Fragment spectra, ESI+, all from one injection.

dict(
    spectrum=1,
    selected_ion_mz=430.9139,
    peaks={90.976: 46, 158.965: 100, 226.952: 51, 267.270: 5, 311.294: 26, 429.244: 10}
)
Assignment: Reads as salt cluster ion (C6H6O12Na7+). Confidence 0.84. Eluted at 9.5 min.

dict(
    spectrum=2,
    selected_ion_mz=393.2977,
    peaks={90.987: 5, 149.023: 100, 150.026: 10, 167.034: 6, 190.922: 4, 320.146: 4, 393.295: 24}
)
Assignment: Ion C22H42NaO4+, likely [M+Na]+ of C22H42O4; structure open. Eluted at 9.8 min.

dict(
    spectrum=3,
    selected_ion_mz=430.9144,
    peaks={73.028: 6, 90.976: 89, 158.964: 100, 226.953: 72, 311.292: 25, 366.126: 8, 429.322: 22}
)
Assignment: Reads as salt cluster ion (C6H6O12Na7+). Confidence 0.84. Eluted at 10.2 min.

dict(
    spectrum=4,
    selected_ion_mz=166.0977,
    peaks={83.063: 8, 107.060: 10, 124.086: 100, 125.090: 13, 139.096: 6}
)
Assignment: The ion is C8H12N3O+. A better scan would help confirm this. Eluted at 10.4 min.

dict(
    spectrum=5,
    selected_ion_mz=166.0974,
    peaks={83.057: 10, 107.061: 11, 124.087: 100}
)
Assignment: Ion C8H12N3O+, likely [M+H]+ of C8H11N3O; structure open. Confidence 0.95. Eluted at 10.8 min.
Structure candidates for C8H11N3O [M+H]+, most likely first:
CC(=O)Nc1nc(N)ccc1C (in silico) (9%)
CC(=O)Nc1ccc(C)c(N)n1 (in silico) (6%)
CC(=O)Nc1cc(C)cc(N)n1 (in silico) (6%)
not listed (79%)
Assigned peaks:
m/z 124.087 C6H10N3+ loss of C2H2O
m/z 107.061 C6H7N2+ loss of C2H5NO

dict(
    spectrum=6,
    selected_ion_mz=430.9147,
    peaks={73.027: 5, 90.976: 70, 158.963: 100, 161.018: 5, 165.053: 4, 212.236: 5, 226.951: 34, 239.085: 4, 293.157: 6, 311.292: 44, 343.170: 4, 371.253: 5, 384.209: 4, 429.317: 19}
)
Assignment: Reads as salt cluster ion (C6H6O12Na7+). Confidence 0.84. Eluted at 11.2 min.

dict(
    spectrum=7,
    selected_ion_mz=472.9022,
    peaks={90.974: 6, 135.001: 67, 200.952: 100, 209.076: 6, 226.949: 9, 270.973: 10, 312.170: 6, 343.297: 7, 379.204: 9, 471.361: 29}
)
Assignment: Likely inorganic or metal-containing ion. Confidence 0.80. Eluted at 11.7 min.

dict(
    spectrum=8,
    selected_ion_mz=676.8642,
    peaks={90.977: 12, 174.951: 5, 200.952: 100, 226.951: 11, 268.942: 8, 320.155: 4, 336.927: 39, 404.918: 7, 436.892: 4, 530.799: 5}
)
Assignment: Likely inorganic or metal-containing ion. Confidence 0.80. Eluted at 12.8 min.

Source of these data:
Organism: Pseudomonas aeruginosa
MS platform: impact HD
Origin: laboratory strain
Extract: ethyl acetate:methanol 1:1
Time: 48 h
Medium: dialyzed bovine submaxillary mucin SCFM2 artificial sputum medium
Strain: PAO1
Dataset: Pseudomonas aeruginosa Strains in dBSM SCFM2
